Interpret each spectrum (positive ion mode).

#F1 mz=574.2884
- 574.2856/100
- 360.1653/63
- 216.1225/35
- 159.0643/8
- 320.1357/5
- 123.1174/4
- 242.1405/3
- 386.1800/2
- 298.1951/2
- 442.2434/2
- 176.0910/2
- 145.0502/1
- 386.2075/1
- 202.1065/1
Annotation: Tentative composition C27H44NO12+. A better scan would help confirm this. (p = 0.76). Observed at 900 s.
Peak formulas, by exact mass: 123.1174 C9H15+; 216.1225 C10H18NO4+; 242.1405 C12H20NO4+; 320.1357 C13H22NO8+; 360.1653 C16H26NO8+; 574.2856 C27H44NO12+ precursor

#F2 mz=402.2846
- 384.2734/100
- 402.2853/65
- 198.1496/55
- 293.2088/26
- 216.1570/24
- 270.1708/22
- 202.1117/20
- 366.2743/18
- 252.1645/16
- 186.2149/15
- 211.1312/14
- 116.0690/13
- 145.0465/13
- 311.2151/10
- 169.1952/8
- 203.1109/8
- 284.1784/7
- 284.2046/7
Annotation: Losses from the precursor: H2O to 384.2734. Small ions: 169.1952 C12H25+. Observed at 903 s.

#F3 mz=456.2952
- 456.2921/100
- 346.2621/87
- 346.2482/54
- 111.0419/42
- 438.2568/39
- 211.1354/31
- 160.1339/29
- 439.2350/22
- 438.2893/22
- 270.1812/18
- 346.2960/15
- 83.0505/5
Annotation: Candidate ion formulas, none certain: C22H43NNaO7+ (84% of fragment height). Small ions: 83.0505 C5H7O+. Observed at 906 s.

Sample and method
Organism: Aspergillus sydowii
MS platform: TripleTOF 5600
Study design: Aspergillus sydowii was grown at optimal (1 M) and saturated (5.13 M) NaCl to study the metabolome under hypersaline stress. Culture supernatants were compared with their matching salt media controls without the fungus.
Sample: strain: EXF-12860; method: TripleTOF 5600+ positive, Phenyl-Hexyl nanoLC; material: culture supernatant; time: 4 days; treatment: 5.13 M NaCl
Title: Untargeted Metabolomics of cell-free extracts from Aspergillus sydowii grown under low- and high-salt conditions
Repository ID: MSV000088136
